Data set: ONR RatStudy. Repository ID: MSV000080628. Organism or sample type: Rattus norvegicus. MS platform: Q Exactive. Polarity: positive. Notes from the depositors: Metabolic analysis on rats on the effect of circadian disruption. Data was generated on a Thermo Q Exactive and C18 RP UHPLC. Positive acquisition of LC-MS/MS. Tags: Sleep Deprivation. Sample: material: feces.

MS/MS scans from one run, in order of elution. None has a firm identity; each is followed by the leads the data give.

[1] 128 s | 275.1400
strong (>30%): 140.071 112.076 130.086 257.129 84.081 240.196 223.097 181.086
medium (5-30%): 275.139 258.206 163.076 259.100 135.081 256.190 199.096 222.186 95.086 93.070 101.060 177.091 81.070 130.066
Neutral losses: H2O to 257.129. Candidate ion formulas, none certain: C15H19N2O3+ 0.69. Top candidate: [M+H]+ of C15H18N2O3. Assuming C15H19N2O3+: fragment formulas: 257.129 C15H17N2O2+, 181.086 C10H13O3+, 177.091 C11H13O2+, 163.076 C10H11O2+, 140.071 C7H10NO2+, 135.081 C9H11O+, 130.086 C6H12NO2+, 130.066 C9H8N+, 112.076 C6H10NO+, 101.060 C5H9O2+, 95.086 C7H11+, 93.070 C7H9+, 84.081 C5H10N+, 81.070 C6H9+. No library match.

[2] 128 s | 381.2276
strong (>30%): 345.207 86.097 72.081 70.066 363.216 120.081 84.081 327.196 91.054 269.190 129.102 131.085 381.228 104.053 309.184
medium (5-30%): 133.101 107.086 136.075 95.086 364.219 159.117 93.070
Neutral losses: H2O to 363.216, 2 H2O to 345.207. Candidate ion formulas, none certain: C22H29N4O2+ 0.58. Top candidate: [M+H]+ of C22H28N4O2. Assuming C22H29N4O2+: peaks explained: 363.216 C22H27N4O+, 345.207 C22H25N4+, 269.190 C19H25O+, 159.117 C12H15+, 136.075 C8H10NO+, 133.101 C10H13+, 131.085 C10H11+, 129.102 C6H13N2O+, 120.081 C8H10N+, 107.086 C8H11+, 95.086 C7H11+, 93.070 C7H9+, 91.054 C7H7+, 86.097 C5H12N+, 84.081 C5H10N+, 72.081 C4H10N+, 70.066 C4H8N+. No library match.

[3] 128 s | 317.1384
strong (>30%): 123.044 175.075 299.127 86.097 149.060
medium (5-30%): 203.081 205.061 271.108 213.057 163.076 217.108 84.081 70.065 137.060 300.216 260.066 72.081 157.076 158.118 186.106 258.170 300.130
Neutral losses: H2O to 299.127. Fragments with one fitting formula: 157.076 C10H9N2+, 86.097 C5H12N+, 84.081 C5H10N+, 72.081 C4H10N+, 70.065 C4H8N+. Commonly read as 86.097 (leucine or isoleucine immonium), 84.081 (lysine or pipecolate immonium), though other structures fit. Formula: undetermined. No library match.
